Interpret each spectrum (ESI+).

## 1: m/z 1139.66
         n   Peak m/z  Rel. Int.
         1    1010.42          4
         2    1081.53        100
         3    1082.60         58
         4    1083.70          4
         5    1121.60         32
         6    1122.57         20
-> Tentative composition C60H92KN8O11+. This ion alone may not settle the call. Elutes at 246 s. Energy setting: 35.

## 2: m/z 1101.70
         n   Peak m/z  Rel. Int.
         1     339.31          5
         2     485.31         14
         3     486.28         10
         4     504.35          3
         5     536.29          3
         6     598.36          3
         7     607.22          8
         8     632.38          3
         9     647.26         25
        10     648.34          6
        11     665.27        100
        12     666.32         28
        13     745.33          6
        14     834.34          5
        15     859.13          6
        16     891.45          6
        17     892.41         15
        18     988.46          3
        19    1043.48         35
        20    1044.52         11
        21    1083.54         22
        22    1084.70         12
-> [M+H]+ of C60H92N8O11; a weak lead is Aureobasidin A, CCC(C)C1NC(=O)C2CCCN2C(=O)C(Cc2ccccc2)N(C)C(=O)C(Cc2ccccc2)NC(=O)C(C(C)C)N(C)C(=O)C(C(C)CC)OC(=O)C(C(C)(C)O)N(C)C(=O)C(CC(C)C)NC(=O)C(C(C)C)N(C)C1=O or something close to it. This scan alone may not settle the call. (p = 0.52). Elutes at 271 s. Energy setting: 35.
Structure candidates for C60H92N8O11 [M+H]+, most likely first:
Aureobasidin A, CCC(C)C1NC(=O)C2CCCN2C(=O)C(Cc2ccccc2)N(C)C(=O)C(Cc2ccccc2)NC(=O)C(C(C)C)N(C)C(=O)C(C(C)CC)OC(=O)C(C(C)(C)O)N(C)C(=O)C(CC(C)C)NC(=O)C(C(C)C)N(C)C1=O (0.52)
CCC(C)C1OC(=O)C(C(C)(C)O)N(C)C(=O)C(CC(C)C)NC(=O)C(C(C)C)N(C)C(=O)C(CC(C)C)NC(=O)C2CCCN2C(=O)C(Cc2ccccc2)N(C)C(=O)C(Cc2ccccc2)NC(=O)C(C(C)C)N(C)C1=O (0.04)
CCC(C)C1N=C(O)C2CCCN2C(=O)C(C(O)c2ccccc2)N(C)C(=O)C(Cc2ccccc2)N=C(O)C(C(C)C)N(C)C(=O)C(C(C)CC)OC(=O)C(C(C)C)N(C)C(=O)C(CC(C)C)N=C(O)C(C(C)C)N(C)C1=O (0.04)
none of these (0.40)

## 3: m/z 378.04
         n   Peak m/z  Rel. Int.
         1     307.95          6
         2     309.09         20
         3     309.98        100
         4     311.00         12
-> Reads as inorganic or metal-containing ion. (p = 0.65). Elutes at 305 s. Energy setting: 35.

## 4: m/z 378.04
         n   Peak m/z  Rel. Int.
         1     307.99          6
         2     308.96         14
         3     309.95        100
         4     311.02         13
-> Reads as inorganic or metal-containing ion. (p = 0.65). Elutes at 355 s. Energy setting: 35.

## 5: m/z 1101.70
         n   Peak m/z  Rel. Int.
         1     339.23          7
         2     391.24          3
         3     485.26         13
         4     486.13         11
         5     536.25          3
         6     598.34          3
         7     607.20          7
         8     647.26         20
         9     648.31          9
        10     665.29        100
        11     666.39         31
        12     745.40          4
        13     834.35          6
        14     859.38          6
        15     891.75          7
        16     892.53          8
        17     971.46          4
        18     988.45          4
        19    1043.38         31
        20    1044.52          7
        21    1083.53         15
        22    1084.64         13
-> [M+H]+ of C60H92N8O11; a weak lead is Aureobasidin A, CCC(C)C1NC(=O)C2CCCN2C(=O)C(Cc2ccccc2)N(C)C(=O)C(Cc2ccccc2)NC(=O)C(C(C)C)N(C)C(=O)C(C(C)CC)OC(=O)C(C(C)(C)O)N(C)C(=O)C(CC(C)C)NC(=O)C(C(C)C)N(C)C1=O or something close to it. (p = 0.56). Elutes at 509 s. Energy setting: 35.
Structure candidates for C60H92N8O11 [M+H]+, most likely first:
Aureobasidin A, CCC(C)C1NC(=O)C2CCCN2C(=O)C(Cc2ccccc2)N(C)C(=O)C(Cc2ccccc2)NC(=O)C(C(C)C)N(C)C(=O)C(C(C)CC)OC(=O)C(C(C)(C)O)N(C)C(=O)C(CC(C)C)NC(=O)C(C(C)C)N(C)C1=O (0.56)
none of these (0.44)

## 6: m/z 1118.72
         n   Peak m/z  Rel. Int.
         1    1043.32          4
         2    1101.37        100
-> Tentative composition C60H96N9O11+. This ion alone may not settle the call. Elutes at 717 s. Energy setting: 35.

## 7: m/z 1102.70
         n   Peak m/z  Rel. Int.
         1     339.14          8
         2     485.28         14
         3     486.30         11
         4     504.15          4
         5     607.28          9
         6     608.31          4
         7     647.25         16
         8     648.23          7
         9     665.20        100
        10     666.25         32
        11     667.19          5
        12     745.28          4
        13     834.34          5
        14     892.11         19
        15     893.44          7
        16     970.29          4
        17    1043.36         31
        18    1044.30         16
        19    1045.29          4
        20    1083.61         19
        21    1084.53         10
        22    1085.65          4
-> [M+H]+ of C60H92N8O11; a weak lead is Aureobasidin A, CCC(C)C1NC(=O)C2CCCN2C(=O)C(Cc2ccccc2)N(C)C(=O)C(Cc2ccccc2)NC(=O)C(C(C)C)N(C)C(=O)C(C(C)CC)OC(=O)C(C(C)(C)O)N(C)C(=O)C(CC(C)C)NC(=O)C(C(C)C)N(C)C1=O or something close to it. The selected precursor is its M+1 isotope peak. (p = 0.52). Elutes at 1099 s. Energy setting: 35.

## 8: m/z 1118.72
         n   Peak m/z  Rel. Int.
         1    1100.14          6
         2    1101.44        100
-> Tentative composition C60H96N9O11+. This ion alone may not settle the call. Elutes at 1757 s. Energy setting: 35.

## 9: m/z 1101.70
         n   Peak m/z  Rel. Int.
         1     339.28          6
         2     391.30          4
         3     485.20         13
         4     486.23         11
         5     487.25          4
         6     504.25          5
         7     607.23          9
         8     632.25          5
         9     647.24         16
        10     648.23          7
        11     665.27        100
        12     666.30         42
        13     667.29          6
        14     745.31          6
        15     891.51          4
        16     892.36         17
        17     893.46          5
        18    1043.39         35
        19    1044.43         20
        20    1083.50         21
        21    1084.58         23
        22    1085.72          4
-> [M+H]+ of C60H92N8O11; a weak lead is Aureobasidin A, CCC(C)C1NC(=O)C2CCCN2C(=O)C(Cc2ccccc2)N(C)C(=O)C(Cc2ccccc2)NC(=O)C(C(C)C)N(C)C(=O)C(C(C)CC)OC(=O)C(C(C)(C)O)N(C)C(=O)C(CC(C)C)NC(=O)C(C(C)C)N(C)C1=O or something close to it. This scan alone may not settle the call. (p = 0.52). Elutes at 2155 s. Energy setting: 35.
Structure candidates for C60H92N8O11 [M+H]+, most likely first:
Aureobasidin A, CCC(C)C1NC(=O)C2CCCN2C(=O)C(Cc2ccccc2)N(C)C(=O)C(Cc2ccccc2)NC(=O)C(C(C)C)N(C)C(=O)C(C(C)CC)OC(=O)C(C(C)(C)O)N(C)C(=O)C(CC(C)C)NC(=O)C(C(C)C)N(C)C1=O (0.52)
CCC(C)C1OC(=O)C(C(C)(C)O)N(C)C(=O)C(CC(C)C)NC(=O)C(C(C)C)N(C)C(=O)C(CC(C)C)NC(=O)C2CCCN2C(=O)C(Cc2ccccc2)N(C)C(=O)C(Cc2ccccc2)NC(=O)C(C(C)C)N(C)C1=O (0.08)
CCC(C)C1NC(=O)C2CCCN2C(=O)C(Cc2ccccc2)N(C)C(=O)C(Cc2ccccc2)NC(=O)C(C(C)C)N(C)C(=O)C(C(C)CC)OC(=O)C(C(O)CC)N(C)C(=O)C(CC(C)C)NC(=O)C(C(C)C)N(C)C1=O (0.04)
CCC(C)C1NC(=O)C2CCCN2C(=O)C(Cc2ccccc2)N(C)C(=O)C(Cc2ccccc2)NC(=O)C(C(C)C)N(C)C(=O)C(C(C)CC)OC(=O)C(C(C)CO)N(C)C(=O)C(CC(C)C)NC(=O)C(C(C)C)N(C)C1=O (0.03)
none of these (0.33)

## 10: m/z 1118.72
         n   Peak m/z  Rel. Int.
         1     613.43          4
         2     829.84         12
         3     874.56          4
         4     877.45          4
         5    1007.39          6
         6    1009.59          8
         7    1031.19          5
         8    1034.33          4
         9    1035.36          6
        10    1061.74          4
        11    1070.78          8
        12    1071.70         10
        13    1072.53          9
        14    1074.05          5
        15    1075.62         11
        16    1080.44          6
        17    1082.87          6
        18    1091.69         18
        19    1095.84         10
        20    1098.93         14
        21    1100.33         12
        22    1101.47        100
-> Tentative composition C60H96N9O11+. This ion alone may not settle the call. The spectrum may be mixed. Elutes at 2279 s. Energy setting: 35.

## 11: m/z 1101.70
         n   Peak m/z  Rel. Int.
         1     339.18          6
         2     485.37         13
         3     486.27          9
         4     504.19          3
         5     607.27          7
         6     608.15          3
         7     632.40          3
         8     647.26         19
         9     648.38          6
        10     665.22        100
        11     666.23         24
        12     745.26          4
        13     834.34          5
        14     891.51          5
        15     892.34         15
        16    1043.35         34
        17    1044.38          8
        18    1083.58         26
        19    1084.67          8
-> [M+H]+ of C60H92N8O11; probably Aureobasidin A, CCC(C)C1NC(=O)C2CCCN2C(=O)C(Cc2ccccc2)N(C)C(=O)C(Cc2ccccc2)NC(=O)C(C(C)C)N(C)C(=O)C(C(C)CC)OC(=O)C(C(C)(C)O)N(C)C(=O)C(CC(C)C)NC(=O)C(C(C)C)N(C)C1=O or a near isomer. This scan alone may not settle the call. (p = 0.71). Elutes at 2455 s. Energy setting: 35.
Structure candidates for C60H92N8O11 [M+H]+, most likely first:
Aureobasidin A, CCC(C)C1NC(=O)C2CCCN2C(=O)C(Cc2ccccc2)N(C)C(=O)C(Cc2ccccc2)NC(=O)C(C(C)C)N(C)C(=O)C(C(C)CC)OC(=O)C(C(C)(C)O)N(C)C(=O)C(CC(C)C)NC(=O)C(C(C)C)N(C)C1=O (0.23)
CCC(C)C1OC(=O)C(C(C)(C)O)N(C)C(=O)C(CC(C)C)NC(=O)C(C(C)C)N(C)C(=O)C(CC(C)C)NC(=O)C2CCCN2C(=O)C(Cc2ccccc2)N(C)C(=O)C(Cc2ccccc2)NC(=O)C(C(C)C)N(C)C1=O (0.11)
CCC(C)C1NC(=O)C2CCCN2C(=O)C(Cc2ccccc2)N(C)C(=O)C(Cc2ccccc2)NC(=O)C(C(C)C)N(C)C(=O)C(C(C)CC)OC(=O)C(C(O)CC)N(C)C(=O)C(CC(C)C)NC(=O)C(C(C)C)N(C)C1=O (0.03)
none of these (0.63)

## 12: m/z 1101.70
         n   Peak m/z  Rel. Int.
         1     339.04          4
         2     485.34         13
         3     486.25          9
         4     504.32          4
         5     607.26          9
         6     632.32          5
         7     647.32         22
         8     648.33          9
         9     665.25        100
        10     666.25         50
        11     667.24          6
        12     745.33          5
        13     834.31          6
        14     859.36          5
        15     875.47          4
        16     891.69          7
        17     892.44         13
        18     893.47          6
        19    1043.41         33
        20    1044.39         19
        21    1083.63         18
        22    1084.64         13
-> [M+H]+ of C60H92N8O11; a weak lead is Aureobasidin A, CCC(C)C1NC(=O)C2CCCN2C(=O)C(Cc2ccccc2)N(C)C(=O)C(Cc2ccccc2)NC(=O)C(C(C)C)N(C)C(=O)C(C(C)CC)OC(=O)C(C(C)(C)O)N(C)C(=O)C(CC(C)C)NC(=O)C(C(C)C)N(C)C1=O or something close to it. This scan alone may not settle the call. (p = 0.52). Elutes at 2668 s. Energy setting: 35.
Structure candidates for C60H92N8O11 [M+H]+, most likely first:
Aureobasidin A, CCC(C)C1NC(=O)C2CCCN2C(=O)C(Cc2ccccc2)N(C)C(=O)C(Cc2ccccc2)NC(=O)C(C(C)C)N(C)C(=O)C(C(C)CC)OC(=O)C(C(C)(C)O)N(C)C(=O)C(CC(C)C)NC(=O)C(C(C)C)N(C)C1=O (0.52)
CCC(C)C1OC(=O)C(C(C)(C)O)N(C)C(=O)C(CC(C)C)NC(=O)C(C(C)C)N(C)C(=O)C(CC(C)C)NC(=O)C2CCCN2C(=O)C(Cc2ccccc2)N(C)C(=O)C(Cc2ccccc2)NC(=O)C(C(C)C)N(C)C1=O (0.03)
none of these (0.45)

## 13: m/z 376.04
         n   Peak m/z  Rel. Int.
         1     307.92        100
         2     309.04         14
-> Reads as inorganic or metal-containing ion. This scan alone may not settle the call. (p = 0.78). Elutes at 2809 s. Energy setting: 35.

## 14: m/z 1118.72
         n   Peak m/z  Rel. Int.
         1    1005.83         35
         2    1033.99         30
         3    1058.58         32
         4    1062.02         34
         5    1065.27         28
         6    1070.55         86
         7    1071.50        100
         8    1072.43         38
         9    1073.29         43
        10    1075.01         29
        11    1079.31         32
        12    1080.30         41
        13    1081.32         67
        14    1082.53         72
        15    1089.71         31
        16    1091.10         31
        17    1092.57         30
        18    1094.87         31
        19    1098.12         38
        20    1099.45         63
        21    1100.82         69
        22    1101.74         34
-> Tentative composition C60H96N9O11+. This ion alone may not settle the call. Elutes at 2838 s. Energy setting: 35.

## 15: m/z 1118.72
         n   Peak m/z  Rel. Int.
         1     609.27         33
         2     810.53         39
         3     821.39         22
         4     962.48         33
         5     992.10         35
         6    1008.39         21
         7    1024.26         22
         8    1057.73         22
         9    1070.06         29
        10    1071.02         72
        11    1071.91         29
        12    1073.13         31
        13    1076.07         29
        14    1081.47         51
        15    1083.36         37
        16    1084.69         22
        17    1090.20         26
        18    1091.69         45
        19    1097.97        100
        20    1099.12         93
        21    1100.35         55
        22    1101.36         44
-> Tentative composition C60H96N9O11+. This ion alone may not settle the call. Elutes at 2980 s. Energy setting: 35.

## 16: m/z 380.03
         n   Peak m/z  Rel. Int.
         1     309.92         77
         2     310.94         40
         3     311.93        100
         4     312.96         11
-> Reads as inorganic or metal-containing ion. (p = 0.65). Elutes at 3001 s. Energy setting: 35.

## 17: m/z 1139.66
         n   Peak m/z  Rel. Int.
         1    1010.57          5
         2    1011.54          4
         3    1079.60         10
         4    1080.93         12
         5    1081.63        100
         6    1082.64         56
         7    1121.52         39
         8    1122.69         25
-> Tentative composition C60H92KN8O11+. Elutes at 3140 s. Energy setting: 35.

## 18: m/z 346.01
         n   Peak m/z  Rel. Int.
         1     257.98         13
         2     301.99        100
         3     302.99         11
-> Reads as inorganic or metal-containing ion. (p = 0.65). Elutes at 3312 s. Energy setting: 35.

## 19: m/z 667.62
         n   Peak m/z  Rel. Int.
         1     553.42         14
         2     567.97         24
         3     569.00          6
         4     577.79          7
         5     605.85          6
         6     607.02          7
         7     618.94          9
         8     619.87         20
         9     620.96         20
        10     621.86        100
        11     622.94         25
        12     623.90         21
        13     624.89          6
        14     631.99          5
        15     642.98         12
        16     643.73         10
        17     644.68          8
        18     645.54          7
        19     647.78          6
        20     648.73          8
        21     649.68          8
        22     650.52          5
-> Reads as inorganic or metal-containing ion. (p = 0.65). Elutes at 3317 s. Energy setting: 35.

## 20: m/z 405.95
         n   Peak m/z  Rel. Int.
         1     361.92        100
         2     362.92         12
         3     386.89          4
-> Reads as inorganic or metal-containing ion. (p = 0.65). Elutes at 3317 s. Energy setting: 35.

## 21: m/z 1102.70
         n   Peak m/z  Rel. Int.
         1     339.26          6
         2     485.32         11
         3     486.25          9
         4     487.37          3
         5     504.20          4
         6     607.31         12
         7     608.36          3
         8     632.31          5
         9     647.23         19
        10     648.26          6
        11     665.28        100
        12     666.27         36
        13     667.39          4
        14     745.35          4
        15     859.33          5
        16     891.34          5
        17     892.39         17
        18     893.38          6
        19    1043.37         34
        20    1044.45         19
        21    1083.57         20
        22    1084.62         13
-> [M+H]+ of C60H92N8O11; a weak lead is Aureobasidin A, CCC(C)C1NC(=O)C2CCCN2C(=O)C(Cc2ccccc2)N(C)C(=O)C(Cc2ccccc2)NC(=O)C(C(C)C)N(C)C(=O)C(C(C)CC)OC(=O)C(C(C)(C)O)N(C)C(=O)C(CC(C)C)NC(=O)C(C(C)C)N(C)C1=O or something close to it. The selected precursor is its M+1 isotope peak. (p = 0.52). Elutes at 3414 s. Energy setting: 35.

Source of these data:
Instrument: LTQ-FT (Thermo Fisher Scientific)
Sample: blank or medium control
Title: Arabidopsis thaliana leaf metabolite analysis
